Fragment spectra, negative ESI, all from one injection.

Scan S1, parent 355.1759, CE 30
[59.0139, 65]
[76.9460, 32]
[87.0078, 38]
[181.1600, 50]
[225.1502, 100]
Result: Ion formula probably C18H27O7-. Confidence 0.58. The spectrum may be mixed. Retention time: 4.4 min.
Fragment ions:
m/z 59.0139 C2H3O2-
m/z 87.0078 C3H3O3-
m/z 181.1600 C12H21O-
m/z 225.1502 C13H21O3-

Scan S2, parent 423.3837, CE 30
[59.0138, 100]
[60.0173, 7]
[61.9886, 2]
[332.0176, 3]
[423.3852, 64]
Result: A weak lead: FA 27:1;O, C27H52O3, [M-H]-. Confidence 0.65. The spectrum may be mixed. Retention time: 4.4 min.
Fragment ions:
m/z 59.0138 C2H3O2-
m/z 423.3852 C27H51O3- precursor

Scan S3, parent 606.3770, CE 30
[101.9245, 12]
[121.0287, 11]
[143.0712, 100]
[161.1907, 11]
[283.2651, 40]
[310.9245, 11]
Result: A weak lead: PE 25:1;O, C30H58NO9P, [M-H]-. A better scan would help confirm this. Confidence 0.60. Retention time: 4.4 min.
Fragment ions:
m/z 121.0287 C7H5O2-
m/z 143.0712 C7H11O3-
m/z 283.2651 C18H35O2-

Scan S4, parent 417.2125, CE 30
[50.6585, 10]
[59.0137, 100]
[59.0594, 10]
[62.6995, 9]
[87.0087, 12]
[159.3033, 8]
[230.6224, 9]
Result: Ion formula probably C20H33O9-. Confidence 0.85. The spectrum may be mixed. Retention time: 4.4 min.
Fragment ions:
m/z 59.0137 C2H3O2-
m/z 87.0087 C3H3O3-

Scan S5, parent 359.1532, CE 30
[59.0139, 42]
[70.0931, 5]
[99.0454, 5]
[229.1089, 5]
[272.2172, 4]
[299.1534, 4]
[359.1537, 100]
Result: Ranked ion formulas (unconfirmed): C17H27O6S-, score 0.09. The spectrum may be mixed. Retention time: 4.4 min.

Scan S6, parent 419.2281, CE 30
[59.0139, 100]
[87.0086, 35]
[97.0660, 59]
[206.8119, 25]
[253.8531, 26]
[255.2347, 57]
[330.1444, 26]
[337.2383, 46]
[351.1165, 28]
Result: Ion formula probably C20H35O9-. A better scan would help confirm this. The spectrum may be mixed. Retention time: 4.4 min.

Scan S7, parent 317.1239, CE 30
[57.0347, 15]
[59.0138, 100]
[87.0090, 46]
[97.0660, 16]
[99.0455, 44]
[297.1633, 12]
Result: Ion formula probably C14H21O8-. Confidence 0.57. The spectrum may be mixed. Retention time: 4.4 min.
Fragment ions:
m/z 57.0347 C3H5O-
m/z 59.0138 C2H3O2-
m/z 87.0090 C3H3O3-
m/z 97.0660 C6H9O-
m/z 99.0455 C5H7O2-

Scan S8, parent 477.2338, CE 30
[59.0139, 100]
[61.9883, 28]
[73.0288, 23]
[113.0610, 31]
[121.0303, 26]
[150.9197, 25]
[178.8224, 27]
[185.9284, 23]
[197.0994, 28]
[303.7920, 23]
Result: Ion formula probably C22H37O11-. A better scan would help confirm this. Confidence 0.71. The spectrum may be mixed. Retention time: 4.4 min.
Fragment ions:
m/z 59.0139 C2H3O2-
m/z 73.0288 C3H5O2-
m/z 113.0610 C6H9O2-
m/z 121.0303 C7H5O2-

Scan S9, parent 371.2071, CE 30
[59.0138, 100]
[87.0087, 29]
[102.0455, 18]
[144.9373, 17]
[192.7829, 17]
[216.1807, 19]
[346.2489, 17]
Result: Ion formula probably C19H31O7-. Confidence 0.79. The spectrum may be mixed. Retention time: 4.4 min.
Fragment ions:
m/z 59.0138 C2H3O2-
m/z 87.0087 C3H3O3-

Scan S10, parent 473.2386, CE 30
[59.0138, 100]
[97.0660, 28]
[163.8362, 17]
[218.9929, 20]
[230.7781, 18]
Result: Ion formula probably C23H37O10-. Confidence 0.58. The spectrum may be mixed. Retention time: 4.4 min.
Fragment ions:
m/z 59.0138 C2H3O2-
m/z 97.0660 C6H9O-

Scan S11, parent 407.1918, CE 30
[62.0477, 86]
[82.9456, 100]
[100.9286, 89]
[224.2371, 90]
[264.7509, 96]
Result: Ion formula probably C18H31O10-. A better scan would help confirm this. Much of the strong signal is not assigned to this ion. Retention time: 4.4 min.

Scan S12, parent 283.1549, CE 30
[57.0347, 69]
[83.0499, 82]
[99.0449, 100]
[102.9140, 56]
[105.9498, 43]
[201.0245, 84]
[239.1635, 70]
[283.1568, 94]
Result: Composition C15H23O5-; not identified further. A better scan would help confirm this. The spectrum may be mixed. Retention time: 4.4 min.

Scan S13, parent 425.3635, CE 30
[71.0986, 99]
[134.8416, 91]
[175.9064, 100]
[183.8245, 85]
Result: Ion formula probably C26H49O4-. A better scan would help confirm this. Much of the strong signal is not assigned to this ion. The spectrum may be mixed. Retention time: 4.4 min.

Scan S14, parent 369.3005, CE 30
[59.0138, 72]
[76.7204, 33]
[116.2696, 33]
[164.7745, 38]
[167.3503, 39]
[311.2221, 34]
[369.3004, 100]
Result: Ion C22H41O4-, likely [M-H]- of C22H42O4; structure open. The spectrum may be mixed. Retention time: 4.4 min.

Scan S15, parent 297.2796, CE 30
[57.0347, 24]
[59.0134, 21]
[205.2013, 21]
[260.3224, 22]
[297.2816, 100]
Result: Ion formula probably C19H37O2-. Confidence 0.72. The spectrum may be mixed. Retention time: 4.4 min.
Fragment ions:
m/z 57.0347 C3H5O-
m/z 59.0134 C2H3O2-
m/z 297.2816 C19H37O2- precursor

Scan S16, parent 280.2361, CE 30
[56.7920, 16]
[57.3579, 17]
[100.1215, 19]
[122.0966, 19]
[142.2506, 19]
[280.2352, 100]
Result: Ion formula probably C18H31O2-. What was isolated is the M+1 isotope of that ion. Retention time: 4.4 min.

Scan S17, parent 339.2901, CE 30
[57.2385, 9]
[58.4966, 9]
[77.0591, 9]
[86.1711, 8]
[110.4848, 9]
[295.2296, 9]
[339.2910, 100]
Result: Ion formula probably C21H39O3-. A better scan would help confirm this. The spectrum may be mixed. Retention time: 4.4 min.

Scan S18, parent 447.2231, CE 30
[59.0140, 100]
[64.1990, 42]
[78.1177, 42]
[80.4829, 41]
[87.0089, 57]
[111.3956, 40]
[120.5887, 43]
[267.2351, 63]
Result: Composition C21H35O10-; not identified further. A better scan would help confirm this. The spectrum may be mixed. Retention time: 4.4 min.

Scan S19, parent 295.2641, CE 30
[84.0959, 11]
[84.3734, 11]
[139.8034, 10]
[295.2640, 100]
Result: Ion formula probably C19H35O2-. A better scan would help confirm this. The spectrum may be mixed. Retention time: 4.4 min.

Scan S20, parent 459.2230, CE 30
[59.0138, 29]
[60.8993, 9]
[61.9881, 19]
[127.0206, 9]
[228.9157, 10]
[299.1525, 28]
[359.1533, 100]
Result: Ion formula probably C22H35O10-. Another ion of the same compound would help confirm this. The spectrum may be mixed. Retention time: 4.4 min.

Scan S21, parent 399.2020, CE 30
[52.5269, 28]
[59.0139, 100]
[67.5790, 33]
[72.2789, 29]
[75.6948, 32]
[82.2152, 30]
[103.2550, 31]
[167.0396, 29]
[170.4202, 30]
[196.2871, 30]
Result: Ion formula probably C20H31O8-. A better scan would help confirm this. Much of the strong signal is not assigned to this ion. The spectrum may be mixed. Retention time: 4.4 min.

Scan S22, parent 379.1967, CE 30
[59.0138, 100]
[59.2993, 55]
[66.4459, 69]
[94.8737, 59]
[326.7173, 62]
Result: Ion formula probably C17H31O9-. Much of the strong signal is not assigned to this ion. Retention time: 4.4 min.

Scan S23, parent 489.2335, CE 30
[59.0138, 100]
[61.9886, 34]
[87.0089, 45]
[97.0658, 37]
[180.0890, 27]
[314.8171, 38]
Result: Ion formula probably C23H37O11-. Another ion of the same compound would help confirm this. Confidence 0.76. The spectrum may be mixed. Retention time: 4.4 min.
Fragment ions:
m/z 59.0138 C2H3O2-
m/z 87.0089 C3H3O3-
m/z 97.0658 C6H9O-

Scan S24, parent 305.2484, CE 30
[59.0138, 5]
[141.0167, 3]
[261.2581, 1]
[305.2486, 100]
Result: A weak lead: FA 20:3, C20H34O2, [M-H]-. Confidence 0.51. Retention time: 4.4 min.
Fragment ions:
m/z 59.0138 C2H3O2-
m/z 261.2581 C19H33-
m/z 305.2486 C20H33O2- precursor

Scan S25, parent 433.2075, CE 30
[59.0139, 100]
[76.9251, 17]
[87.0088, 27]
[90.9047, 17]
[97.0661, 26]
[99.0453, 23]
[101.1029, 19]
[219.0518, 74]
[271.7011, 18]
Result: Ion formula probably C20H33O10-. A better scan would help confirm this. Confidence 0.85. The spectrum may be mixed. Retention time: 4.4 min.
Fragment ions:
m/z 59.0139 C2H3O2-
m/z 87.0088 C3H3O3-
m/z 97.0661 C6H9O-
m/z 99.0453 C5H7O2-
m/z 219.0518 C8H11O7-

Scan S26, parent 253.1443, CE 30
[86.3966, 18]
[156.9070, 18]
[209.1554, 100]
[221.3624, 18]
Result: Ion C14H21O4-, likely [M-H]- of C14H22O4; structure open. A better scan would help confirm this. Confidence 0.80. The spectrum may be mixed. Retention time: 4.4 min.
Ranked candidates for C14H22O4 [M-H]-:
0.23 C=C1C(=O)OC(CCCCCCCC)C1C(=O)O
0.03 4-methyl-2-octyl-5-oxo-2H-furan-3-carboxylic acid, CCCCCCCCC1OC(=O)C(C)=C1C(=O)O
0.74 not listed
Fragment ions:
m/z 209.1554 C13H21O2-

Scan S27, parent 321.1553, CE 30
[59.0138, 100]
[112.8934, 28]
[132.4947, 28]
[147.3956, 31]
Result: Ion formula probably C14H25O8-. A better scan would help confirm this. Confidence 0.89. Retention time: 4.4 min.
Fragment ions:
m/z 59.0138 C2H3O2-

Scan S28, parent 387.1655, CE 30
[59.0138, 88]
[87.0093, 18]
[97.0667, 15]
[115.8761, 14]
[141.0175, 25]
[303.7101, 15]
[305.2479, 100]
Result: Composition C18H27O9-; not identified further. A better scan would help confirm this. Much of the strong signal is not assigned to this ion. The spectrum may be mixed. Retention time: 4.5 min.

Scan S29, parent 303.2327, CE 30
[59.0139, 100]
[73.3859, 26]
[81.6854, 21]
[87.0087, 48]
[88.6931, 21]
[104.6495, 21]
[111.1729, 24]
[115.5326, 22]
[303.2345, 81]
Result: Composition C20H31O2-; not identified further. A better scan would help confirm this. Much of the strong signal is not assigned to this ion. The spectrum may be mixed. Retention time: 4.5 min.

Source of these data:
Organism: Caenorhabditis elegans
MS platform: Thermo Orbitrap ID-X Tribrid
Study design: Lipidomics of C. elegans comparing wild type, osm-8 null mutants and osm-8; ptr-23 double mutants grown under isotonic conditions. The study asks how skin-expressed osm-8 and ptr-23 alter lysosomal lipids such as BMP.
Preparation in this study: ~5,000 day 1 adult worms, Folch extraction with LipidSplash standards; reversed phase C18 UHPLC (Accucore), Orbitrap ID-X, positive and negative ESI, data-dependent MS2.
Genotype: osm-8(dr170) mutant
Time: day 1 adult
Medium: NGM plates with OP50, 51 mM NaCl
Method: negative mode lipidomics, C18
Material: whole worms (day 1 adults)
Dataset: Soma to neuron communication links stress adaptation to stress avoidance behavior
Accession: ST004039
